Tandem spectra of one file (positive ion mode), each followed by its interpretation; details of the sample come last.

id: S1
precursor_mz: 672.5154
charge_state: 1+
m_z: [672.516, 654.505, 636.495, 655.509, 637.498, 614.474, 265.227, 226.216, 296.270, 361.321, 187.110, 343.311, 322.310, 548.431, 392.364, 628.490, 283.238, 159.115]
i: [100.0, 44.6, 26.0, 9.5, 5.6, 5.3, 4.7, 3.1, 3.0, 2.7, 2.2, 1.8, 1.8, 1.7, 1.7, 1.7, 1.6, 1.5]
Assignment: Mass differences fit H2O to 654.505, 2 H2O to 636.495. RT = 302 s

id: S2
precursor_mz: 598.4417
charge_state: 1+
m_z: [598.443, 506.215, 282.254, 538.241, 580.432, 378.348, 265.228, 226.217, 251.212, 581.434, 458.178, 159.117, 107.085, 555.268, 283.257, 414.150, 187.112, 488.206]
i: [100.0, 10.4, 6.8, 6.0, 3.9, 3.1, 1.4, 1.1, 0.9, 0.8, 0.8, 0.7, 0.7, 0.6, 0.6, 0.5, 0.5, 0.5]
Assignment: Mass differences fit H2O to 580.432. Low-mass fragments fit 159.117 C12H15+, 107.085 C8H11+. RT = 302 s

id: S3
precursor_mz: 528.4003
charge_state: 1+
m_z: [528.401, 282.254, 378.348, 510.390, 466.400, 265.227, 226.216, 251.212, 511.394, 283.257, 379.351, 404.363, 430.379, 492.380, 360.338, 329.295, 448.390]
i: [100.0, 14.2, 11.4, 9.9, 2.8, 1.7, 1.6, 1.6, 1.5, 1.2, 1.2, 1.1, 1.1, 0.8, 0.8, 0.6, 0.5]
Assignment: C28H54N3O6+; most likely C28H53N3O6 as [M+H]+. No structure assigned. RT = 303 s.
Assigned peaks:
- 226.216 C14H28NO+
- 251.212 C15H27N2O+
- 265.227 C16H29N2O+
- 282.254 C16H32N3O+
- 360.338 C23H42N3+ (loss of C5H12O6)
- 378.348 C23H44N3O+ (loss of C5H10O5)
- 404.363 C25H46N3O+ (loss of C3H8O5)
- 430.379 C27H48N3O+ (loss of CH6O5)
- 466.400 C27H52N3O3+ (loss of CH2O3)
- 492.380 C28H50N3O4+ (loss of 2 H2O)
- 510.390 C28H52N3O5+ (loss of H2O)
- 528.401 C28H54N3O6+ (precursor)

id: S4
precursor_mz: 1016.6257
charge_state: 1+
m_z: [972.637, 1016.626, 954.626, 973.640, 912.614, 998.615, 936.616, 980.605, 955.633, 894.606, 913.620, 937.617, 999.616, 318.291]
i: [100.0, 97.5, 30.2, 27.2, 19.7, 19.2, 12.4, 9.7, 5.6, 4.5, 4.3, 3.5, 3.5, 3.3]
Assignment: C51H90N3O17+; most likely C51H89N3O17 as [M+H]+. No structure assigned. RT = 305 s.
Assigned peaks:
- 912.614 C48H86N3O13+ (loss of C3H4O4)
- 936.616 C50H86N3O13+ (loss of CH4O4)
- 954.626 C50H88N3O14+ (loss of CH2O3)
- 972.637 C50H90N3O15+ (loss of CO2)
- 980.605 C51H86N3O15+ (loss of 2 H2O)
- 998.615 C51H88N3O16+ (loss of H2O)
- 1016.626 C51H90N3O17+ (precursor)

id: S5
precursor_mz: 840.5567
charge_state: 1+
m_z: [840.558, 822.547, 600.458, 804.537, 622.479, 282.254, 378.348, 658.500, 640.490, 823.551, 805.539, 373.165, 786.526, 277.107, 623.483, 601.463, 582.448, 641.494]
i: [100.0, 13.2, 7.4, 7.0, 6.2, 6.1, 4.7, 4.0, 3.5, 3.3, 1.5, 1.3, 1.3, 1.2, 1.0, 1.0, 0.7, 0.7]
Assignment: Mass differences fit H2O to 822.547, 2 H2O to 804.537. RT = 305 s

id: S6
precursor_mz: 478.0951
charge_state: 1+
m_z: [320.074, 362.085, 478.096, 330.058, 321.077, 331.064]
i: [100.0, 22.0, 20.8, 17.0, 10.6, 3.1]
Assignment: Formula candidates: C25H20NO7S+, score 0.73. The first would be C25H19NO7S as [M+H]+. Assuming C25H20NO7S+: peaks explained: 362.085 C21H16NO3S+, 330.058 C20H12NO2S+, 320.074 C19H14NO2S+. RT = 306 s

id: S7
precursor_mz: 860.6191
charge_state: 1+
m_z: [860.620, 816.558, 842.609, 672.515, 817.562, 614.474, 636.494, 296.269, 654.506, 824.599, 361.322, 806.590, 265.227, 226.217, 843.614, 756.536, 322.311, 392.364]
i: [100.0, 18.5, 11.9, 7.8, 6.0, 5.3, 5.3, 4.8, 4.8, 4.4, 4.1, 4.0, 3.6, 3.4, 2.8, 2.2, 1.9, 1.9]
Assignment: Mass differences fit H2O to 842.609, 2 H2O to 824.599, 3 H2O to 806.590. RT = 306 s

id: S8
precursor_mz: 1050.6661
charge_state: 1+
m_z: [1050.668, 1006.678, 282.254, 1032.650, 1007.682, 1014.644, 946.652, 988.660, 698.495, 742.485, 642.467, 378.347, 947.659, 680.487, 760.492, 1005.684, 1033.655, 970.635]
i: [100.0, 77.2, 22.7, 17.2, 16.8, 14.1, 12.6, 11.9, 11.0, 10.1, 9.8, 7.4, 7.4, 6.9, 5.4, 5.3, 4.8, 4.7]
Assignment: Mass differences fit 2 H2O to 1014.644, CO2 to 1006.678. RT = 306 s

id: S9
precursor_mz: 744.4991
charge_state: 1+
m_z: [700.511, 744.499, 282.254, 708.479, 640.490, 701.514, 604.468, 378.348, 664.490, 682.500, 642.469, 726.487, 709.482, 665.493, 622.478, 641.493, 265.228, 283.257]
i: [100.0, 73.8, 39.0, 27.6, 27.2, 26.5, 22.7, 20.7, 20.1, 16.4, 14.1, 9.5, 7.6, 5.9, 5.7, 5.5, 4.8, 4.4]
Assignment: Mass differences fit 2 H2O to 708.479, CO2 to 700.511. RT = 307 s

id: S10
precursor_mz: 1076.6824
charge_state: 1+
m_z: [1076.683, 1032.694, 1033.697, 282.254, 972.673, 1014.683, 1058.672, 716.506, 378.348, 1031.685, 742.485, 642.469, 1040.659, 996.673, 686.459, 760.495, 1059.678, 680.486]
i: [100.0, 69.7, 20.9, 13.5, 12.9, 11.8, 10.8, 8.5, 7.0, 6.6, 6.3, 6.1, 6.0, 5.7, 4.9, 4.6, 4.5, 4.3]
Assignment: Ion formula probably C54H98N3O18+. RT = 307 s.
Assigned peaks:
- 282.254 C16H32N3O+
- 378.348 C23H44N3O+
- 642.469 C34H64N3O8+
- 680.486 C37H66N3O8+
- 686.459 C35H64N3O10+
- 742.485 C38H68N3O11+
- 760.495 C38H70N3O12+
- 972.673 C51H94N3O14+ (loss of C3H4O4)
- 996.673 C53H94N3O14+ (loss of CH4O4)
- 1014.683 C53H96N3O15+ (loss of CH2O3)
- 1032.694 C53H98N3O16+ (loss of CO2)
- 1040.659 C54H94N3O16+ (loss of 2 H2O)
- 1058.672 C54H96N3O17+ (loss of H2O)
- 1076.683 C54H98N3O18+ (precursor)

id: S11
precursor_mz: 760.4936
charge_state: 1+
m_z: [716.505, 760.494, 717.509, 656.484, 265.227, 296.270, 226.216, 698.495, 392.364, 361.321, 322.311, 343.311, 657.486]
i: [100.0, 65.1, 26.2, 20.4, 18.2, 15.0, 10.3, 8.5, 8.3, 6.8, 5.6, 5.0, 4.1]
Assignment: Ion formula probably C37H67N7NaO8+. RT = 308 s.
Assigned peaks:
- 226.216 C14H28NO+
- 265.227 C16H29N2O+
- 296.270 C17H34N3O+
- 322.311 C21H40NO+
- 343.311 C23H39N2+
- 361.321 C23H41N2O+
- 392.364 C24H46N3O+
- 698.495 C36H65N7NaO5+ (loss of CH2O3)
- 716.505 C36H67N7NaO6+ (loss of CO2)
- 760.494 C37H67N7NaO8+ (precursor)

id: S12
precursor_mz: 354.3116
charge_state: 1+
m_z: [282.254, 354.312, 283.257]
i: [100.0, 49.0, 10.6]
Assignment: Ion formula probably C20H40N3O2+. RT = 308 s.
Assigned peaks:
- 282.254 C16H32N3O+ (loss of C4H8O)
- 354.312 C20H40N3O2+ (precursor)

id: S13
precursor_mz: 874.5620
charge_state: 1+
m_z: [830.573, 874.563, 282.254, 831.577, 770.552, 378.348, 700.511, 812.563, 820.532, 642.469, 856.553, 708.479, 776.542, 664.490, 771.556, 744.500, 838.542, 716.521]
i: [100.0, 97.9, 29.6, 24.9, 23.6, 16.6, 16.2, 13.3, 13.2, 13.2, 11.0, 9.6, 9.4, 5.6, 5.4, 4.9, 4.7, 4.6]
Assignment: Mass differences fit H2O to 856.553, CO2 to 830.573, 3 H2O to 820.532. RT = 309 s

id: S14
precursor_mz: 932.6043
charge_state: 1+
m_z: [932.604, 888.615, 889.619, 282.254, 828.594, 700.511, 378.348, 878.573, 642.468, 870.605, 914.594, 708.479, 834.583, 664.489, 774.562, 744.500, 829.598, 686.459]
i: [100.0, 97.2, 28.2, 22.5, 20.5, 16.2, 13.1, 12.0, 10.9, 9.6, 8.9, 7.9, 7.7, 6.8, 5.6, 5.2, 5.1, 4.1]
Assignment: Mass differences fit CO2 to 888.615, 3 H2O to 878.573. RT = 309 s

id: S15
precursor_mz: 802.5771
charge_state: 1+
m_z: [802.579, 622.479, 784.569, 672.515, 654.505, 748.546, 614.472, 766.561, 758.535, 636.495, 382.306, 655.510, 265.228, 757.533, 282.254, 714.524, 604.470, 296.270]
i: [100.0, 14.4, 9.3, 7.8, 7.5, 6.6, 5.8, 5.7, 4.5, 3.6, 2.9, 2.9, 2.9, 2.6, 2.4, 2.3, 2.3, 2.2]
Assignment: Mass differences fit H2O to 784.569, 3 H2O to 748.546. RT = 310 s

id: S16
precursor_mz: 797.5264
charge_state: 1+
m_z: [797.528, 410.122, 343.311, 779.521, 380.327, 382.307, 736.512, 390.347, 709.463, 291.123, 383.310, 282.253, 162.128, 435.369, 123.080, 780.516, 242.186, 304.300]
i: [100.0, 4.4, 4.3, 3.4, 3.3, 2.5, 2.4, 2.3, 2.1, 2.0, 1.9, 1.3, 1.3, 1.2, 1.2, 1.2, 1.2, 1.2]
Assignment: Low-mass fragments fit 162.128 C11H16N+, 123.080 C8H11O+. RT = 311 s

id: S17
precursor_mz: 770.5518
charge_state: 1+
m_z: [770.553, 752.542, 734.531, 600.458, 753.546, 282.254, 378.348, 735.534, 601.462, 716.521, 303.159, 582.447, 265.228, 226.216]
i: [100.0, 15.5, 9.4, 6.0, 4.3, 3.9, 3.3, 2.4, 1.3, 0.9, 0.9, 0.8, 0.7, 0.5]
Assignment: Mass differences fit H2O to 752.542, 2 H2O to 734.531. RT = 312 s

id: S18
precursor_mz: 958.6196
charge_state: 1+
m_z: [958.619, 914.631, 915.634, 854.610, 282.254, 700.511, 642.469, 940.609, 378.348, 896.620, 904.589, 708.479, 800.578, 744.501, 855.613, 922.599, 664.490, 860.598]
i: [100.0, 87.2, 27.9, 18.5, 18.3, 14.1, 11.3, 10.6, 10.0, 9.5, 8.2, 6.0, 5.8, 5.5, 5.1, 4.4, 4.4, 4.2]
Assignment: Mass differences fit H2O to 940.609, CO2 to 914.631. RT = 312 s

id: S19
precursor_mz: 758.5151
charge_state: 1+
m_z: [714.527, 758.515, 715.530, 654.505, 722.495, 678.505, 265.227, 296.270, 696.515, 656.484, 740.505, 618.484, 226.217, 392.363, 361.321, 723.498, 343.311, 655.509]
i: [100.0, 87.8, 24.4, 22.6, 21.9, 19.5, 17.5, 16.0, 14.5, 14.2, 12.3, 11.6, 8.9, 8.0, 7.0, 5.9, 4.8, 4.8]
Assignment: Mass differences fit H2O to 740.505, 2 H2O to 722.495, CO2 to 714.527. RT = 313 s

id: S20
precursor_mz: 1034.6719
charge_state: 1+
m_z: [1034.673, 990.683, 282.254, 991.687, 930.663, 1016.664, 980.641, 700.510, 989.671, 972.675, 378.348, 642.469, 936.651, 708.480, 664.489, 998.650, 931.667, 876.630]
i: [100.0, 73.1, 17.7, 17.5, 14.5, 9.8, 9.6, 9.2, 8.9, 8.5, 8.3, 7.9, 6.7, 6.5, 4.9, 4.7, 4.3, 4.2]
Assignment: Mass differences fit H2O to 1016.664, CO2 to 990.683, 3 H2O to 980.641. RT = 313 s

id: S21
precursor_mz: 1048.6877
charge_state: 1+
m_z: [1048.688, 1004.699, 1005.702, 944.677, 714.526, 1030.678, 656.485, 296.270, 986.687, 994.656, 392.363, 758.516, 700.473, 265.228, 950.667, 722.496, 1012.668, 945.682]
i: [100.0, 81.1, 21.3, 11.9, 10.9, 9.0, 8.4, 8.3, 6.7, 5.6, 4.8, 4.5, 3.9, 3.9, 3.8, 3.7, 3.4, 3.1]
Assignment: Mass differences fit H2O to 1030.678, CO2 to 1004.699. RT = 314 s

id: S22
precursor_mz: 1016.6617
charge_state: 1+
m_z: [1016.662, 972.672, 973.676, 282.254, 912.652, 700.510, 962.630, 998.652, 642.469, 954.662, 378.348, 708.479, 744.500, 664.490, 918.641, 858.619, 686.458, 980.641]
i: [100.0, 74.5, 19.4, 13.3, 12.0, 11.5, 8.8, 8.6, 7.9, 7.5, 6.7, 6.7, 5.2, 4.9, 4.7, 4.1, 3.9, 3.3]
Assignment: Mass differences fit H2O to 998.652, CO2 to 972.672, 3 H2O to 962.630. RT = 315 s

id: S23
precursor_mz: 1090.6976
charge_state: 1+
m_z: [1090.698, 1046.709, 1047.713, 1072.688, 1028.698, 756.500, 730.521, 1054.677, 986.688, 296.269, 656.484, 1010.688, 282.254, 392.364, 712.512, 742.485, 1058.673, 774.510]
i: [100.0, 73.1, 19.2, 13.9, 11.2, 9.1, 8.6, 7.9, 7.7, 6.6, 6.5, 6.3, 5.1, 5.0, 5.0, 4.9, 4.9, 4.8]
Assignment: C55H100N3O18+; most likely C55H99N3O18 as [M+H]+. No structure assigned. RT = 315 s.
Assigned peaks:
- 282.254 C16H32N3O+
- 296.269 C17H34N3O+
- 392.364 C24H46N3O+
- 656.484 C35H66N3O8+
- 712.512 C38H70N3O9+
- 730.521 C38H72N3O10+
- 742.485 C38H68N3O11+
- 756.500 C39H70N3O11+
- 774.510 C39H72N3O12+
- 986.688 C52H96N3O14+ (loss of C3H4O4)
- 1010.688 C54H96N3O14+ (loss of CH4O4)
- 1028.698 C54H98N3O15+ (loss of CH2O3)
- 1046.709 C54H100N3O16+ (loss of CO2)
- 1054.677 C55H96N3O16+ (loss of 2 H2O)
- 1058.673 C54H96N3O17+ (loss of CH4O)
- 1072.688 C55H98N3O17+ (loss of H2O)
- 1090.698 C55H100N3O18+ (precursor)

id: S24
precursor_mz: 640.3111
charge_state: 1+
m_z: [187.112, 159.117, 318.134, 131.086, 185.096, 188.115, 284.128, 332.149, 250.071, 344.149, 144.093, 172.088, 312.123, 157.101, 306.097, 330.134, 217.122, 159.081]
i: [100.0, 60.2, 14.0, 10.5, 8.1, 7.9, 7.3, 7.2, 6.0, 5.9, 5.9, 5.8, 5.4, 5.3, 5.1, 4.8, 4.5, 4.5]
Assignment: Low-mass fragments fit 159.117 C12H15+, 157.101 C12H13+, 131.086 C10H11+. Formula candidates: C35H46NO10+, score 0.29. RT = 315 s

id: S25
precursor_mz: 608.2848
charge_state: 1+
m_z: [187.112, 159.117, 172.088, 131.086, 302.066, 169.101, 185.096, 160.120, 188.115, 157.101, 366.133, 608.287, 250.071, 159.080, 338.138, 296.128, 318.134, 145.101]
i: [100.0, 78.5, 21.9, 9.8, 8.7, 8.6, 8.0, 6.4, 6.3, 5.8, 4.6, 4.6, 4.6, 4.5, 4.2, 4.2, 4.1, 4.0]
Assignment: Low-mass fragments fit 169.101 C13H13+, 159.117 C12H15+, 157.101 C12H13+, 131.086 C10H11+. Formula candidates: C34H42NO9+, score 0.38. RT = 316 s

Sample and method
Organism: Streptomyces sp.
Mass spectrometer: Q Exactive
Preparation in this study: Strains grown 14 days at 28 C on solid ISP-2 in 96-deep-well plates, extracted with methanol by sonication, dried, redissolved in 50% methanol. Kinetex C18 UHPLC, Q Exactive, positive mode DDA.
Sample metadata: method: C18 reversed phase, positive mode DDA, Q Exactive; material: culture extract; medium: ISP-2 agar; time: 14 days; extract: methanol
Dataset: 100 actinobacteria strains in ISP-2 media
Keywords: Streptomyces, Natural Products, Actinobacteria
